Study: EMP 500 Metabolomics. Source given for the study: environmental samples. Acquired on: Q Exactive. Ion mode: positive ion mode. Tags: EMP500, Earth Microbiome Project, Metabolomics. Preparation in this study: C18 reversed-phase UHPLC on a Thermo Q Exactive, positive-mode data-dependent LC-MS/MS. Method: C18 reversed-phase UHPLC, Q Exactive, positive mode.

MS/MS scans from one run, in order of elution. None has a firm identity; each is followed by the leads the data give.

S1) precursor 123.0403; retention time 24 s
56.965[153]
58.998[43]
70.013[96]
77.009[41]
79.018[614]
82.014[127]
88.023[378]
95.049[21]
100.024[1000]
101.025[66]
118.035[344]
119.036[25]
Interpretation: Likely magnesium adduct ion: MgC4H7N2O+. A better scan would help confirm this. Estimated probability 0.90.

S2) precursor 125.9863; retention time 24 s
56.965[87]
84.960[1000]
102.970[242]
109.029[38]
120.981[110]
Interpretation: Likely calcium adduct ion: CaC3H4NO2+. Estimated probability 0.65.

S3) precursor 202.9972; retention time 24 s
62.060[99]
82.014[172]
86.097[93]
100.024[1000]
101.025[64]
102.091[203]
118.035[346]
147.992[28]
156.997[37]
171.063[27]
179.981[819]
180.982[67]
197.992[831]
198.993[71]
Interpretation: Not annotated.

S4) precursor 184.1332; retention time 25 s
74.097[35]
80.948[62]
84.960[278]
86.060[375] [C4H8NO+ (loss of C6H10O)]
102.091[1000] [C5H12NO+ (loss of C5H6O)]
102.970[49]
113.964[65]
116.972[34]
117.980[87]
119.988[206]
137.999[185]
143.997[65]
149.008[40]
184.133[983] [precursor]
Interpretation: Ion C10H18NO2+, likely [M+H]+ of C10H17NO2; structure open. Estimated probability 0.82.

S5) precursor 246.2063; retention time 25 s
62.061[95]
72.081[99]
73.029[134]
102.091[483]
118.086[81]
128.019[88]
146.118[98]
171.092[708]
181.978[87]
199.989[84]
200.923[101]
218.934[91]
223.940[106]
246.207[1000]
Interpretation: Best ion formula, uncertain: C13H28NO3+. A better scan would help confirm this.

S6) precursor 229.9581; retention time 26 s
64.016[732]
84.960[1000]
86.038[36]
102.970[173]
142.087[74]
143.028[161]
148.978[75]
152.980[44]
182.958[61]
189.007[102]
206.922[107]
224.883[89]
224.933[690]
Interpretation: Reads as inorganic or metal-containing ion. Estimated probability 0.80.

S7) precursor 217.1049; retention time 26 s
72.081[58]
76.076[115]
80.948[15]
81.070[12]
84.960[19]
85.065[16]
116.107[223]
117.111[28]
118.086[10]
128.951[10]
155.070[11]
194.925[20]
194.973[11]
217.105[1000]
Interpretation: Best ion formula, uncertain: C9H14N4NaO+. A better scan would help confirm this.

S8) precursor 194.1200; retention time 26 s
58.066[168] [C3H8N+]
80.948[15]
84.960[13]
89.060[101]
107.049[27] [C7H7O+ (loss of C4H9NO)]
130.016[18]
133.086[18]
135.044[515] [C8H7O2+ (loss of C3H9N)]
136.048[18]
142.978[14]
149.008[30]
170.974[21]
190.953[19]
194.118[1000] [precursor]
Interpretation: Ion C11H16NO2+, likely [M+H]+ of C11H15NO2; structure open. Estimated probability 0.83.
Possible structures for C11H15NO2 [M+H]+ (probability): Butyl 4-aminobenzoate, CCCCOC(=O)c1ccc(N)cc1: 0.20 | pentyl pyridine-4-carboxylate, CCCCCOC(=O)c1ccncc1: 0.04 | none of these: 0.76

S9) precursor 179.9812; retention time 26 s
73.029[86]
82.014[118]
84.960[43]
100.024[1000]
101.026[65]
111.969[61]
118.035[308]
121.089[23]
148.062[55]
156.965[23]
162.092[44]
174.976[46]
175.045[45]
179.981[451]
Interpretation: Neutral losses: SO3 to 100.024.

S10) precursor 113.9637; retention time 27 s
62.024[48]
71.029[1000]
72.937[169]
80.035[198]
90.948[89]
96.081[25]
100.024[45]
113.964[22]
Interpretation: Likely iron adduct ion: FeC2H4NO+. A better scan would help confirm this. Estimated probability 0.94.

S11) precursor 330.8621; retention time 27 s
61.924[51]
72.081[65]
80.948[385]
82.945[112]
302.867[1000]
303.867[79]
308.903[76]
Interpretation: Reads as inorganic or metal-containing ion. Estimated probability 0.80.

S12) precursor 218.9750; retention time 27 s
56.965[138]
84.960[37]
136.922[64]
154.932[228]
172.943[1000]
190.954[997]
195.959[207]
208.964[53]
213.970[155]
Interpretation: Reads as inorganic or metal-containing ion. Estimated probability 0.80.

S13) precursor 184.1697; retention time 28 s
84.081[25]
84.960[220]
86.060[139] [C4H8NO+ (loss of C7H14)]
102.091[1000] [C5H12NO+ (loss of C6H10)]
102.970[59]
103.095[27]
113.964[25]
116.972[27]
117.980[69]
119.988[71]
125.987[24]
137.998[62]
143.997[59]
184.170[193] [precursor]
Interpretation: Ion C11H22NO+, likely [M+H]+ of C11H21NO; structure open. Estimated probability 0.80.

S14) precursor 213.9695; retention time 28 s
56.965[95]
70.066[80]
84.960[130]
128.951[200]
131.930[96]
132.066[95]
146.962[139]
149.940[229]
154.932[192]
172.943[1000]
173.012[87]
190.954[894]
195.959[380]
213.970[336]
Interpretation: Reads as inorganic or metal-containing ion. Estimated probability 0.80.

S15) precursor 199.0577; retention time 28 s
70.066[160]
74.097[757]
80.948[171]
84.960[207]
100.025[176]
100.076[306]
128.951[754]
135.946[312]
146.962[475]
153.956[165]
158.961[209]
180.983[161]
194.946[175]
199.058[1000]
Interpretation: Unknown.
